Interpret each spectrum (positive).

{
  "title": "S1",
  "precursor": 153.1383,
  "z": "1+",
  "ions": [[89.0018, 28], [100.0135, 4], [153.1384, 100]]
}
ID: Best ion formula, uncertain: C9H17N2+. This scan alone may not settle the call. Retention time: 661 s.

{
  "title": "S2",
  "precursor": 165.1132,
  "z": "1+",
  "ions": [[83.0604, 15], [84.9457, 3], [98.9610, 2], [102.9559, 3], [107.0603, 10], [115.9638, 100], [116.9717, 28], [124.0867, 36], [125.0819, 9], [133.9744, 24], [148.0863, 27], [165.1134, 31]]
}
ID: Best ion formula, uncertain: C8H13N4+. This scan alone may not settle the call. Some main peaks are unassigned, so the spectrum may be mixed. Retention time: 663 s.

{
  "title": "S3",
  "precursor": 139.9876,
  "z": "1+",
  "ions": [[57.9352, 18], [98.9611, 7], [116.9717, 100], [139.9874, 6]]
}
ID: Reads as inorganic or metal-containing ion. Retention time: 668 s.

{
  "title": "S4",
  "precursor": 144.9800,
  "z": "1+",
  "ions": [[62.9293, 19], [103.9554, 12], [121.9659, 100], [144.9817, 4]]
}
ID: Reads as inorganic or metal-containing ion. This scan alone may not settle the call. Retention time: 669 s.

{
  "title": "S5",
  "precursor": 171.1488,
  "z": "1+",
  "ions": [[59.9997, 6], [72.0446, 62, "C3H6NO+ (C6H13N lost)"], [83.0854, 8, "C6H11+ (C3H8N2O lost)"], [89.0707, 82, "C3H9N2O+ (C6H10 lost)"], [116.9717, 29], [139.9877, 6], [171.1487, 100, "C9H19N2O+ precursor"]]
}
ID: [M+H]+ of C9H18N2O; best candidate, uncertain: 3-Cyclohexyl-1,1-dimethylurea, CN(C)C(=O)NC1CCCCC1. Retention time: 669 s.
Chance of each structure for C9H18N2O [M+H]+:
- 0.57 3-Cyclohexyl-1,1-dimethylurea, CN(C)C(=O)NC1CCCCC1
- 0.43 something else

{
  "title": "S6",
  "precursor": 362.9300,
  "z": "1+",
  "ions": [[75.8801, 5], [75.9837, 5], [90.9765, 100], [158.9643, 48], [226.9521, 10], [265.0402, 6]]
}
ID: Probably not a sample metabolite as such: salt cluster ion, C2H9O10SNa6+. Retention time: 672 s.

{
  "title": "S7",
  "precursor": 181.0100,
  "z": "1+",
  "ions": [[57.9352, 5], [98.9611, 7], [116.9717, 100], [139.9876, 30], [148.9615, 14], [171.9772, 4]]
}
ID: Reads as inorganic or metal-containing ion. Retention time: 673 s.

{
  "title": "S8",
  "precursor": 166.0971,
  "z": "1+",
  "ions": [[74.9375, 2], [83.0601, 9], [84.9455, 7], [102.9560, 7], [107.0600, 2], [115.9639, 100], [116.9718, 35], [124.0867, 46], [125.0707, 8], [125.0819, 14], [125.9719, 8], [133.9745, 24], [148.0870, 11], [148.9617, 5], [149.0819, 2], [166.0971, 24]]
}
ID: The ion is C8H12N3O+. This scan alone may not settle the call. Some main peaks are unassigned, so the spectrum may be mixed. Retention time: 676 s.

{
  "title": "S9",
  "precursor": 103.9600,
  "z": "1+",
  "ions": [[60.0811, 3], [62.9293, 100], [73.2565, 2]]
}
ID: Reads as inorganic or metal-containing ion. This scan alone may not settle the call. Retention time: 683 s.

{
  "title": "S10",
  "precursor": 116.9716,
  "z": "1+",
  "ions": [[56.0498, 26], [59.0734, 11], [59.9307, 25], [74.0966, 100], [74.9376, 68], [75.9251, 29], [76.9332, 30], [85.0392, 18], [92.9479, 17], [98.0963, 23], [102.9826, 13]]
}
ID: Reads as inorganic or metal-containing ion. Retention time: 684 s.

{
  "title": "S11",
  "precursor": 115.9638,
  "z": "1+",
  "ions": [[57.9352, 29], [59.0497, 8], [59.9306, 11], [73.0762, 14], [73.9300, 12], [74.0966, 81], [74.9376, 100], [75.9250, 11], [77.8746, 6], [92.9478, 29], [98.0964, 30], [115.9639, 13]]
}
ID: Reads as inorganic or metal-containing ion. Retention time: 685 s.

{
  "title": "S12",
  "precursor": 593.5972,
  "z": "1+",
  "ions": [[54.9472, 4], [247.1306, 5], [309.3252, 25, "C20H41N2+"], [310.3093, 100, "C20H40NO+"], [311.3138, 7], [327.3365, 18, "C20H43N2O+"], [436.7830, 5]]
}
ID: [M+H]+ of C38H76N2O2; probably CCCCCCCCCCCCCCCCCC(=O)NCCNC(=O)CCCCCCCCCCCCCCCCC or a near isomer. Retention time: 687 s.
Chance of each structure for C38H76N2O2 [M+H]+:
- 0.75 CCCCCCCCCCCCCCCCCC(=O)NCCNC(=O)CCCCCCCCCCCCCCCCC
- 0.25 something else

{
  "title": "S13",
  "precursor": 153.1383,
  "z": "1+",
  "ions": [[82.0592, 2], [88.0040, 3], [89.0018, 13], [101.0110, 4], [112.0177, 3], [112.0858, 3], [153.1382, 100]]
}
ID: Best ion formula, uncertain: C9H17N2+. This scan alone may not settle the call. Retention time: 691 s.

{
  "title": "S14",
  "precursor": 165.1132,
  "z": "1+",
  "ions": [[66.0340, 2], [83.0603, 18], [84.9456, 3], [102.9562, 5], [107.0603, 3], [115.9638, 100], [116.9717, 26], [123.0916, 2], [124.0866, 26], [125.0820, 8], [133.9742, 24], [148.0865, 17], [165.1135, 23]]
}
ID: Best ion formula, uncertain: C8H13N4+. This scan alone may not settle the call. Some main peaks are unassigned, so the spectrum may be mixed. Retention time: 694 s.

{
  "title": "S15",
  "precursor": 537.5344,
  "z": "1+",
  "ions": [[281.2946, 27, "C18H37N2+"], [282.2781, 100, "C18H36NO+"], [283.2820, 13], [299.3042, 13, "C18H39N2O+"], [500.4995, 3]]
}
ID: Tentatively N-[2-(hexadecanoylamino)ethyl]hexadecanamide, CCCCCCCCCCCCCCCC(=O)NCCNC(=O)CCCCCCCCCCCCCCC or a related isomer (C34H68N2O2, [M+H]+). Retention time: 695 s.
Chance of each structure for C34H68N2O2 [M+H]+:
- 0.68 N-[2-(hexadecanoylamino)ethyl]hexadecanamide, CCCCCCCCCCCCCCCC(=O)NCCNC(=O)CCCCCCCCCCCCCCC
- 0.32 something else

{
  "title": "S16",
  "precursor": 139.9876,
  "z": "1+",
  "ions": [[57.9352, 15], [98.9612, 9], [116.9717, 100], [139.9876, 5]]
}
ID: Reads as inorganic or metal-containing ion. Retention time: 698 s.

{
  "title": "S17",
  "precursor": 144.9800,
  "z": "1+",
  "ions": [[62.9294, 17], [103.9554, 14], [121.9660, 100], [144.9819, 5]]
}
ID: Reads as inorganic or metal-containing ion. This scan alone may not settle the call. Retention time: 699 s.

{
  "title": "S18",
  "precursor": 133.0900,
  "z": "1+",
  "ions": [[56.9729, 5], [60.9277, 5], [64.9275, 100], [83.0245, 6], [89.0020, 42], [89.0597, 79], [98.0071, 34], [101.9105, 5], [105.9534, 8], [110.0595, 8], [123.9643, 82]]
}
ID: No annotation. Retention time: 700 s.

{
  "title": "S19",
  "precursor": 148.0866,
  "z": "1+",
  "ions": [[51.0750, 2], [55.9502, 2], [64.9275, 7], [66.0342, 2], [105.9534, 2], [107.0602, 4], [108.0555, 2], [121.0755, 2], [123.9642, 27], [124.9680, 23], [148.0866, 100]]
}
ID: Best ion formula, uncertain: C8H10N3+. Retention time: 701 s.

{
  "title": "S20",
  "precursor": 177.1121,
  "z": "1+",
  "ions": [[89.0597, 90, "C4H9O2+ (C4H8O2 lost)"], [135.0909, 11], [136.0868, 10], [177.1133, 100, "C8H17O4+ precursor"]]
}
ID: Best ion formula, uncertain: C8H17O4+. This scan alone may not settle the call. Retention time: 702 s.

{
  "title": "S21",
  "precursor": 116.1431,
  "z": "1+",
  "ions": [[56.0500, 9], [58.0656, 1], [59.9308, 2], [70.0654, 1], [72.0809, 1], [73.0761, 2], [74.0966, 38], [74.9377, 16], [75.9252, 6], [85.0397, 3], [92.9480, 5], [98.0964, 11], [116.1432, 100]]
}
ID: C7H18N+; most likely C7H17N as [M+H]+. No structure assigned. Retention time: 702 s.

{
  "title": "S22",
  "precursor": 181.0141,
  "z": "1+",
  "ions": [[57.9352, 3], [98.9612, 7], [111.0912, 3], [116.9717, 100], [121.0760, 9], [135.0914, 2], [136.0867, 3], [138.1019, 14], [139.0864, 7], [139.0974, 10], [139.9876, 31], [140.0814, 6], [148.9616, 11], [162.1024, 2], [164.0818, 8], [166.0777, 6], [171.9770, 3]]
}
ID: Probably not a sample metabolite as such: nickel adduct ion, NiC6H9N3+. Retention time: 704 s.

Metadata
Sample origin: Mus musculus
MS platform: Q Exactive
Preparation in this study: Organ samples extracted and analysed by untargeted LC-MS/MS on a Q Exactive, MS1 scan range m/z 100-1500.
Sex: female
Study: ABX 3D Mouse Plates 22-28
Tags: 3DMouse
MassIVE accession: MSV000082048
